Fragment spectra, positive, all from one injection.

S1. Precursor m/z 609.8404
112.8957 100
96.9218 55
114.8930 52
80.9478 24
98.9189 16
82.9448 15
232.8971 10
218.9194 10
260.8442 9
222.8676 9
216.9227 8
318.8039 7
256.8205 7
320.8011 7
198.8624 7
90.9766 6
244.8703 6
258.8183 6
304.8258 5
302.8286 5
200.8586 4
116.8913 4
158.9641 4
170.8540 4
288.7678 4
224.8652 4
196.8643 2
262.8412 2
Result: Likely inorganic or metal-containing ion. Confidence 0.65. Eluted at 36 s.

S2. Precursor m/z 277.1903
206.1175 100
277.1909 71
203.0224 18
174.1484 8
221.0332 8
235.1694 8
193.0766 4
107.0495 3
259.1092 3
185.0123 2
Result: Likely formula C16H24N2O2 ([M+H]+, ion C16H25N2O2+). Confidence 0.86. Eluted at 157 s.
Peak formulas, by exact mass: 174.1484 C9H20NO2+; 206.1175 C12H16NO2+ loss of C4H9N; 235.1694 C15H23O2+ loss of CH2N2; 277.1909 precursor
Possible structures for C16H24N2O2 [M+H]+ (probability): O=C(CCc1ccc(O)cc1)NCCCN1CCCC1 (in silico), p=21%; something else, p=79%

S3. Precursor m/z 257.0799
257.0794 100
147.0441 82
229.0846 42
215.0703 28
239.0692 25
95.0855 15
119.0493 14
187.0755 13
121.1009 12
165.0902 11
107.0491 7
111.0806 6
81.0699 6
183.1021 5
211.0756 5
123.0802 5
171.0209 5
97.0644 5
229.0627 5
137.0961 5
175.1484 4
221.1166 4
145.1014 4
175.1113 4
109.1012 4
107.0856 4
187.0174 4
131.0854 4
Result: Likely formula C15H12O4 ([M+H]+, ion C15H13O4+). Confidence 0.82. Eluted at 219 s.
Peak formulas, by exact mass: 107.0491 C7H7O+; 119.0493 C8H7O+; 147.0441 C9H7O2+; 187.0755 C12H11O2+ loss of C3H2O2; 211.0756 C14H11O2+ loss of CH2O2; 215.0703 C13H11O3+ loss of C2H2O; 257.0794 precursor

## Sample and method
Species: Ceratotherium simum
Acquired on: Q Exactive
Preparation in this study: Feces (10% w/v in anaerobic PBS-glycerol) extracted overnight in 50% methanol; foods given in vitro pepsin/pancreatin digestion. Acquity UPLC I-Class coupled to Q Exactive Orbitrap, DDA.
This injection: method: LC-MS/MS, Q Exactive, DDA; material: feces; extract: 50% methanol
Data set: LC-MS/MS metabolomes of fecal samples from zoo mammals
Tags: Feces
